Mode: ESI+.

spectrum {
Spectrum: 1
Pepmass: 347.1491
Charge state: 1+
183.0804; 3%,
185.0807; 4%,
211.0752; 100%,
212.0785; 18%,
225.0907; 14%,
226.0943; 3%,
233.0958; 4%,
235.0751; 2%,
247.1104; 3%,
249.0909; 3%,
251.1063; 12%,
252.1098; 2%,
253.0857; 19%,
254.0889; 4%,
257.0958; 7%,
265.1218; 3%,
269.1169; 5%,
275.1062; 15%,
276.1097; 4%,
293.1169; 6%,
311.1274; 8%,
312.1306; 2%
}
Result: [M+H]+ of C19H22O6; a weak lead is Oc1ccc2cc1-c1cc(ccc1O)CC(O)C(O)CC(O)C(O)C2 or something close to it. Retention time: 2.0 min.
Ranked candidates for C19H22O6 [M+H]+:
Oc1ccc2cc1-c1cc(ccc1O)CC(O)C(O)CC(O)C(O)C2 35%
Oc1ccc2cc1-c1cc(ccc1O)CC(O)C(O)C(O)CC(O)C2 11%
other 54%
Peaks:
m/z 211.0752 C14H11O2+
m/z 225.0907 C15H13O2+
m/z 251.1063 C17H15O2+
m/z 253.0857 C16H13O3+
m/z 257.0958 C19H13O+
m/z 269.1169 C17H17O3+
m/z 275.1062 C19H15O2+
m/z 293.1169 C19H17O3+
m/z 311.1274 C19H19O4+

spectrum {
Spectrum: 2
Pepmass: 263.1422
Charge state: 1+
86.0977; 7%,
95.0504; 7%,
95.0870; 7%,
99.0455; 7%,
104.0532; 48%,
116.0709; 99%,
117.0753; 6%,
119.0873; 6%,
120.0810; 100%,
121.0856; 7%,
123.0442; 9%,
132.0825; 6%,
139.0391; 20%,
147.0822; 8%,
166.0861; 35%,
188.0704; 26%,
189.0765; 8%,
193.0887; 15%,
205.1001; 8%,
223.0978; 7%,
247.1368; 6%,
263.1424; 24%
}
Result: Best ion formula, uncertain: C11H23N2O3S+. This spectrum alone may not be enough to confirm it. Retention time: 1.7 min.
Ranked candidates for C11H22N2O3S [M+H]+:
Leu-met, CSCCC(NC(=O)C(N)CC(C)C)C(=O)O 23%
H-Ile-Met-OH, CCC(C)C(N)C(=O)NC(CCSC)C(=O)O 4%
other 73%
Peaks:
m/z 104.0532 C4H10NS+
m/z 116.0709 C5H10NO2+
m/z 120.0810 C8H10N+
m/z 123.0442 C7H7O2+
m/z 139.0391 C7H7O3+
m/z 166.0861 C9H12NO2+
m/z 193.0887 C8H17O3S+
m/z 205.1001 C8H17N2O2S+
m/z 263.1424 precursor

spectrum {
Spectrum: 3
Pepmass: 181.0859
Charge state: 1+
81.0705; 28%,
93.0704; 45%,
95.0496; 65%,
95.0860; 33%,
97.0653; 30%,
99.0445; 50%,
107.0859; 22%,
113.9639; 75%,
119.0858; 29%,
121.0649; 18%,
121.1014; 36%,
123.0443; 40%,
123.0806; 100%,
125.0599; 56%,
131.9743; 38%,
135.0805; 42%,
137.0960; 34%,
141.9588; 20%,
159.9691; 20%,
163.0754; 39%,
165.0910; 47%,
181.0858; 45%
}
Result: Best ion formula, uncertain: C10H13O3+. Retention time: 2.0 min.
Peaks:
m/z 81.0705 C6H9+
m/z 93.0704 C7H9+
m/z 95.0496 C6H7O+
m/z 95.0860 C7H11+
m/z 97.0653 C6H9O+
m/z 99.0445 C5H7O2+
m/z 107.0859 C8H11+
m/z 119.0858 C9H11+
m/z 121.0649 C8H9O+
m/z 123.0443 C7H7O2+
m/z 125.0599 C7H9O2+
m/z 135.0805 C9H11O+
m/z 137.0960 C9H13O+
m/z 163.0754 C10H11O2+
m/z 181.0858 precursor

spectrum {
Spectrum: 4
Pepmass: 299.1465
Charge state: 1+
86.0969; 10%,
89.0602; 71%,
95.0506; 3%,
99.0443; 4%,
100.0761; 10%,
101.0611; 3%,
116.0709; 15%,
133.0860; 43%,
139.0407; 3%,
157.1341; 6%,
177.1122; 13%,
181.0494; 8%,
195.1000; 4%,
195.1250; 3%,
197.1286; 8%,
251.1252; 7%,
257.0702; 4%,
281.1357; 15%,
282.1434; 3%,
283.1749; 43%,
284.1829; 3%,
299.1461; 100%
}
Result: Precursor loses H2O to 281.1357. Small ions: 157.1341 C8H17N2O+, 133.0860 C6H13O3+, 116.0709 C5H10NO2+, 100.0761 C5H10NO+, 99.0443 C5H7O2+, 89.0602 C4H9O2+, 86.0969 C5H12N+. Commonly read as 133.0860 (polyethylene glycol unit), 89.0602 (polyethylene glycol unit), though other structures fit. No confident formula. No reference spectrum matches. Retention time: 1.6 min.

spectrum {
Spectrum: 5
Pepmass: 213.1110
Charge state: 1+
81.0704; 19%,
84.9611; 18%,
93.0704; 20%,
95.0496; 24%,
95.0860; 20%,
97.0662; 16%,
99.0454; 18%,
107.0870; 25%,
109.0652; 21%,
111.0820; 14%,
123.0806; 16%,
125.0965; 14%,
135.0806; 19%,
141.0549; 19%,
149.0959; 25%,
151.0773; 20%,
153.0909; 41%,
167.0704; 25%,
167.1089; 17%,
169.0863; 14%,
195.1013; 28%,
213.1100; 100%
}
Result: Precursor loses H2O to 195.1013, C2H6O to 167.0704, C2H4O2 to 153.0909, CH2O2 + H2O to 149.0959. Small ions: 141.0549 C7H9O3+, 135.0806 C9H11O+, 109.0652 C7H9O+, 95.0860 C7H11+, 95.0496 C6H7O+, 93.0704 C7H9+, 81.0704 C6H9+. No confident formula. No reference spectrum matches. Retention time: 1.5 min.

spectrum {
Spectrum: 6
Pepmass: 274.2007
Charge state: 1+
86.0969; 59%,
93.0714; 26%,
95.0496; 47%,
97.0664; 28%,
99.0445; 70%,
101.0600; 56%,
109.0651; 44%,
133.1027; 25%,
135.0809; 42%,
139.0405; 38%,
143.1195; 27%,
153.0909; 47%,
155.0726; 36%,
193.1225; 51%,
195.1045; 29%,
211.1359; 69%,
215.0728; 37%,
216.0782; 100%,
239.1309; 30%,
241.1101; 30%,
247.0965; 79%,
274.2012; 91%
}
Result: Best ion formula, uncertain: C14H28NO4+. This scan alone may not settle the call. Retention time: 1.9 min.

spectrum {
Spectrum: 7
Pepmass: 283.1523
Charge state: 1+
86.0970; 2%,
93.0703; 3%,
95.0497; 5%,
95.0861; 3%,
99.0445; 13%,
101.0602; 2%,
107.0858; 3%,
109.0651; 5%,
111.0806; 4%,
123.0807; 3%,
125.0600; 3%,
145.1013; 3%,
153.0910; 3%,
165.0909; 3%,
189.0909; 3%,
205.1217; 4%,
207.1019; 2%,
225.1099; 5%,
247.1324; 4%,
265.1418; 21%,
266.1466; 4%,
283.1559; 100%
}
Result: Precursor loses H2O to 265.1418, 2 H2O to 247.1324. Small ions: 145.1013 C11H13+, 125.0600 C7H9O2+, 111.0806 C7H11O+, 107.0858 C8H11+, 101.0602 C5H9O2+, 99.0445 C5H7O2+, 95.0861 C7H11+, 93.0703 C7H9+, 86.0970 C5H12N+. No confident formula. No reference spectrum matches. Retention time: 1.9 min.

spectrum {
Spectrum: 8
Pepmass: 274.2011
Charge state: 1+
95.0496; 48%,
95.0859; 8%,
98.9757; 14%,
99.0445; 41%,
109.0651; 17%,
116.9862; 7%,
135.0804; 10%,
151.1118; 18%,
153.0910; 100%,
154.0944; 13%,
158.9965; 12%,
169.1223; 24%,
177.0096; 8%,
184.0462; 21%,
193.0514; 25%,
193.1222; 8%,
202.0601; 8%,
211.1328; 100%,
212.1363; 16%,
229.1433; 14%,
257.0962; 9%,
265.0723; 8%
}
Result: C14H28NO4+; most likely C14H24O4 as [M+NH4]+. No structure assigned. Retention time: 1.9 min.
Peaks:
m/z 95.0496 C6H7O+
m/z 95.0859 C7H11+
m/z 99.0445 C5H7O2+
m/z 109.0651 C7H9O+
m/z 135.0804 C9H11O+
m/z 169.1223 C10H17O2+
m/z 193.1222 C12H17O2+
m/z 211.1328 C12H19O3+
m/z 229.1433 C12H21O4+

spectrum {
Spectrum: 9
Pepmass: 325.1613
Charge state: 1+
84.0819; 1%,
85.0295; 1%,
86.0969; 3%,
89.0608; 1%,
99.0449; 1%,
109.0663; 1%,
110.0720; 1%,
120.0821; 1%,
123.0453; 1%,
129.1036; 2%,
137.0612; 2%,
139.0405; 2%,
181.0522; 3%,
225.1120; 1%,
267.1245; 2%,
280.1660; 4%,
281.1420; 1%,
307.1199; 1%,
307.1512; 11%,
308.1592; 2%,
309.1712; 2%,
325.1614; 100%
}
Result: Precursor loses H2O to 307.1512. Small ions: 99.0449 C5H7O2+, 86.0969 C5H12N+. Commonly read as 86.0969 (leucine or isoleucine immonium), though other structures fit. No confident formula. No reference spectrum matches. Retention time: 1.7 min.

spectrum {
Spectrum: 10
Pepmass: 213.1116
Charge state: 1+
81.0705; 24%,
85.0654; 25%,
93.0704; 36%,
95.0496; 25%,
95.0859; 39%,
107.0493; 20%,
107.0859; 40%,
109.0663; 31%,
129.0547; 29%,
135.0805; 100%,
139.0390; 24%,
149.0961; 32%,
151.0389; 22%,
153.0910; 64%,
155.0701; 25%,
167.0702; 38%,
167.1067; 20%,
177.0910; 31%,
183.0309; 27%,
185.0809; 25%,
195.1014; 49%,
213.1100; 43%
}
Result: The ion is C11H17O4+. This scan alone may not settle the call. Retention time: 1.7 min.
Peaks:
m/z 81.0705 C6H9+
m/z 85.0654 C5H9O+
m/z 93.0704 C7H9+
m/z 95.0496 C6H7O+
m/z 95.0859 C7H11+
m/z 107.0493 C7H7O+
m/z 107.0859 C8H11+
m/z 129.0547 C6H9O3+
m/z 135.0805 C9H11O+
m/z 139.0390 C7H7O3+
m/z 149.0961 C10H13O+
m/z 151.0389 C8H7O3+
m/z 153.0910 C9H13O2+
m/z 155.0701 C8H11O3+
m/z 167.0702 C9H11O3+
m/z 167.1067 C10H15O2+
m/z 177.0910 C11H13O2+
m/z 185.0809 C9H13O4+
m/z 195.1014 C11H15O3+
m/z 213.1100 precursor

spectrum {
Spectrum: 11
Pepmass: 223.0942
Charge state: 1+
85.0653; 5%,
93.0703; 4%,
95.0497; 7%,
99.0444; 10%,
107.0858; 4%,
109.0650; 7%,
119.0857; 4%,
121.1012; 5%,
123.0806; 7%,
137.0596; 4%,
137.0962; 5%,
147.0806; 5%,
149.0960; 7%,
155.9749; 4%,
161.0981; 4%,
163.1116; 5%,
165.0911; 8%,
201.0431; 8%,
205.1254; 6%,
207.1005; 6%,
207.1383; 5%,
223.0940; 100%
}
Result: Small ions: 137.0962 C9H13O+, 121.1012 C9H13+, 109.0650 C7H9O+, 107.0858 C8H11+, 99.0444 C5H7O2+, 95.0497 C6H7O+, 93.0703 C7H9+, 85.0653 C5H9O+. No confident formula. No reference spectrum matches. Retention time: 1.7 min.

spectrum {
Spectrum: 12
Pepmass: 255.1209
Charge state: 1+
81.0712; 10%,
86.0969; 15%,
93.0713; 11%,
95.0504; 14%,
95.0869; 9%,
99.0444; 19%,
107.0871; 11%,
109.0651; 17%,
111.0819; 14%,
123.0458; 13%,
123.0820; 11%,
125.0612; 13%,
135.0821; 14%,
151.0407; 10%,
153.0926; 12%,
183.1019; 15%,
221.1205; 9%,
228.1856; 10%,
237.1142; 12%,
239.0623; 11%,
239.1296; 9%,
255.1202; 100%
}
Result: Small ions: 99.0444 C5H7O2+, 86.0969 C5H12N+. Commonly read as 86.0969 (leucine or isoleucine immonium), though other structures fit. No confident formula. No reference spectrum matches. Retention time: 1.5 min.

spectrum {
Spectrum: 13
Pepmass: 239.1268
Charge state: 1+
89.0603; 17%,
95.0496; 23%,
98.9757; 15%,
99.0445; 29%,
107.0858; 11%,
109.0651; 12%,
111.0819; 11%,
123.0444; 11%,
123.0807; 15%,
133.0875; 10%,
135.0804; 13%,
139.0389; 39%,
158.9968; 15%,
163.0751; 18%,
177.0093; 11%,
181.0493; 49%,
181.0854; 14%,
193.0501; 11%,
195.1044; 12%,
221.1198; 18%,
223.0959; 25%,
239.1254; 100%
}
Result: Precursor loses C5H8O4 to 107.0858. Ranked ion formulas (unconfirmed): C13H19O4+ 0.80. The first would be C13H18O4 as [M+H]+. Under C13H19O4+: peaks explained: 223.0959 C12H15O4+, 181.0854 C10H13O3+, 181.0493 C9H9O4+, 163.0751 C10H11O2+, 139.0389 C7H7O3+, 135.0804 C9H11O+, 123.0444 C7H7O2+, 109.0651 C7H9O+, 107.0858 C8H11+, 99.0445 C5H7O2+, 95.0496 C6H7O+, 89.0603 C4H9O2+. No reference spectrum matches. Retention time: 1.7 min.

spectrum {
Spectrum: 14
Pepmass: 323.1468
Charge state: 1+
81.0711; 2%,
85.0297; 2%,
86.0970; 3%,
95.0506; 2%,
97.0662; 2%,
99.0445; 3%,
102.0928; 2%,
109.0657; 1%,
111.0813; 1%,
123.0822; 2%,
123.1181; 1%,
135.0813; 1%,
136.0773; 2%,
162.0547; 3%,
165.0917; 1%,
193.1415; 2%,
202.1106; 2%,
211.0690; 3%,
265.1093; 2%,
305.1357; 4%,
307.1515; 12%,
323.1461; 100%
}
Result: Precursor loses H2O to 305.1357. Small ions: 165.0917 C10H13O2+, 135.0813 C9H11O+, 111.0813 C7H11O+, 109.0657 C7H9O+, 99.0445 C5H7O2+, 86.0970 C5H12N+. Commonly read as 86.0970 (leucine or isoleucine immonium), though other structures fit. No confident formula. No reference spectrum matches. Retention time: 2.0 min.

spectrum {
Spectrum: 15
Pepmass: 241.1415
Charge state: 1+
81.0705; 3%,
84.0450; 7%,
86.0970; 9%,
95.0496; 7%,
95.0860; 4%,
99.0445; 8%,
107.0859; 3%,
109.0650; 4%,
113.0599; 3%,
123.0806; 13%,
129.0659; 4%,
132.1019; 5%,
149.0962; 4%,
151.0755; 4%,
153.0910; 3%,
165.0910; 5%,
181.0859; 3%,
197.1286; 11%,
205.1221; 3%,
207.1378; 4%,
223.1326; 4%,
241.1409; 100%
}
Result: Small ions: 86.0970 C5H12N+. Commonly read as 86.0970 (leucine or isoleucine immonium), though other structures fit. No confident formula. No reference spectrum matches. Retention time: 1.9 min.

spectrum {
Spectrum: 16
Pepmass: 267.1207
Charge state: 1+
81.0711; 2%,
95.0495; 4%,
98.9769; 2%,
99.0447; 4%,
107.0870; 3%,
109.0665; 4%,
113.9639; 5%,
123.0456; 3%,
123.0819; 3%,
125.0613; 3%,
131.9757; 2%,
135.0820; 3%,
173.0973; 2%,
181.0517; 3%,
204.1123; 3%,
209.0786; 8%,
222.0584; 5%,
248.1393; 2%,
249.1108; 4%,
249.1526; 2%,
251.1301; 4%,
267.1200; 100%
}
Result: Precursor loses H2O to 249.1108. Small ions: 99.0447 C5H7O2+, 95.0495 C6H7O+. No confident formula. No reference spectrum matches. Retention time: 1.6 min.

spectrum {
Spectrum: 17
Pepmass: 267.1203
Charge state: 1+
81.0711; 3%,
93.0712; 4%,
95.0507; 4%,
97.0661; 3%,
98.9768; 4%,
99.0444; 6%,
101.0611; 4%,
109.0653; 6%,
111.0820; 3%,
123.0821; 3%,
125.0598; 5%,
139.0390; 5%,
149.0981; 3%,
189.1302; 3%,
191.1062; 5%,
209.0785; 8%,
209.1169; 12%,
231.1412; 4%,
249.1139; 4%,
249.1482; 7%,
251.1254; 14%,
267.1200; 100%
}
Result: Small ions: 125.0598 C7H9O2+, 109.0653 C7H9O+, 99.0444 C5H7O2+. No confident formula. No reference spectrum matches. Retention time: 1.7 min.

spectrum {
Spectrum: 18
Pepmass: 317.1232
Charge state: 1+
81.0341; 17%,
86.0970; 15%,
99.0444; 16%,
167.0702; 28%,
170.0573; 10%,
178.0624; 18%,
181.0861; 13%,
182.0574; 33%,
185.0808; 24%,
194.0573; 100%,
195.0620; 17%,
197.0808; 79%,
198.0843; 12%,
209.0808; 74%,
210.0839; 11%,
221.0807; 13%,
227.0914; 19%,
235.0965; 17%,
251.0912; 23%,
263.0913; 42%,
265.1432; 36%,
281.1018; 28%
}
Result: Precursor loses 2 H2O to 281.1018, 3 H2O to 263.0913, C5H8O4 to 185.0808. Small ions: 99.0444 C5H7O2+, 86.0970 C5H12N+, 81.0341 C5H5O+. No confident formula. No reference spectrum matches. Retention time: 1.9 min.

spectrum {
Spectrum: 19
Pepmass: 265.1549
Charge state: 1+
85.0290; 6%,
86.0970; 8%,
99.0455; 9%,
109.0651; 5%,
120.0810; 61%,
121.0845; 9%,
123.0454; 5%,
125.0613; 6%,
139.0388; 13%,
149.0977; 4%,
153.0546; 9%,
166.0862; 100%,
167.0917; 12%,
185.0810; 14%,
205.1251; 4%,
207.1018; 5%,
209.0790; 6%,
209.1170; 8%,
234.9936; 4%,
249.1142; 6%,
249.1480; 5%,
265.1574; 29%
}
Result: C14H21N2O3+; most likely C14H20N2O3 as [M+H]+. No structure assigned. Likely class: Carboxylic acids and derivatives. Retention time: 1.8 min.
Ranked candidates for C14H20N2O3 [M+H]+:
Valylphenylalanine, CC(C)C(N)C(=O)NC(Cc1ccccc1)C(=O)O 11%
other 89%
Peaks:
m/z 85.0290 C4H5O2+
m/z 86.0970 C5H12N+
m/z 109.0651 C7H9O+
m/z 120.0810 C8H10N+
m/z 139.0388 C7H7O3+
m/z 153.0546 C8H9O3+
m/z 166.0862 C9H12NO2+
m/z 207.1018 C12H15O3+
m/z 209.1170 C12H17O3+
m/z 265.1574 precursor

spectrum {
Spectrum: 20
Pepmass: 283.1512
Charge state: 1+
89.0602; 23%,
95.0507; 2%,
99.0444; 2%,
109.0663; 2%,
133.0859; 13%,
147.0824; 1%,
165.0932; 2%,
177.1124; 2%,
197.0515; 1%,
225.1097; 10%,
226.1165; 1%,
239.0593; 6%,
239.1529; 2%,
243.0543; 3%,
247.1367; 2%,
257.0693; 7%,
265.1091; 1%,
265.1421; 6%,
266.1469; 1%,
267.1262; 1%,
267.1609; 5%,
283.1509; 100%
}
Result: Best ion formula, uncertain: C13H24NaO5+. This spectrum alone may not be enough to confirm it. Retention time: 1.6 min.
Peaks:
m/z 89.0602 C4H9O2+
m/z 99.0444 C5H7O2+
m/z 133.0859 C6H13O3+
m/z 177.1124 C8H17O4+
m/z 225.1097 C10H18NaO4+
m/z 265.1421 C13H22NaO4+
m/z 283.1509 precursor

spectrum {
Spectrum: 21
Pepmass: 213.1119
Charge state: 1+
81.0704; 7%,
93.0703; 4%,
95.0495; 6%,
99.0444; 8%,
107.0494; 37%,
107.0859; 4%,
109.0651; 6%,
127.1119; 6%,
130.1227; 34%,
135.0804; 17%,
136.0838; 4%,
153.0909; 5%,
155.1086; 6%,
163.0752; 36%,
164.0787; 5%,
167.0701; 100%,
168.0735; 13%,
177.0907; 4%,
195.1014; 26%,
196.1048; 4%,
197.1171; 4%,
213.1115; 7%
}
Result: [M+H]+ of C11H16O4; best candidate, uncertain: 4-(3-hydroxypropyl)-2,6-dimethoxyphenol, COc1cc(CCCO)cc(OC)c1O. Likely class: Phenols. This scan alone may not settle the call. Retention time: 1.9 min.
Ranked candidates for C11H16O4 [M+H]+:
4-(3-hydroxypropyl)-2,6-dimethoxyphenol, COc1cc(CCCO)cc(OC)c1O 63%
other 37%
Peaks:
m/z 81.0704 C6H9+
m/z 95.0495 C6H7O+
m/z 99.0444 C5H7O2+
m/z 107.0494 C7H7O+
m/z 107.0859 C8H11+
m/z 109.0651 C7H9O+
m/z 127.1119 C8H15O+
m/z 135.0804 C9H11O+
m/z 153.0909 C9H13O2+
m/z 163.0752 C10H11O2+
m/z 167.0701 C9H11O3+
m/z 177.0907 C11H13O2+
m/z 195.1014 C11H15O3+
m/z 213.1115 precursor

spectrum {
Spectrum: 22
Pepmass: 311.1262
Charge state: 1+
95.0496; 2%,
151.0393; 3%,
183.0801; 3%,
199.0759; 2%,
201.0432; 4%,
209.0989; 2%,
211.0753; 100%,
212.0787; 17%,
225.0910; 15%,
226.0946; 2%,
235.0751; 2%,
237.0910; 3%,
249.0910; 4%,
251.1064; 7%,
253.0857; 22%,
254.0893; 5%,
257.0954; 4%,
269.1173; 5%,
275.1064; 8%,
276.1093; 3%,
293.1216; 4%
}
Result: Ranked ion formulas (unconfirmed): C19H19O4+ 0.27; C11H23N2O6S+ 0.23. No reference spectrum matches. Retention time: 2.0 min.

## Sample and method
Organism or sample type: Homo sapiens
MS platform: Q Exactive
Preparation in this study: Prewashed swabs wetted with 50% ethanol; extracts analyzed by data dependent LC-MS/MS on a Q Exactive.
Extract: 50% ethanol swab
Material: skin and surface swab
Project: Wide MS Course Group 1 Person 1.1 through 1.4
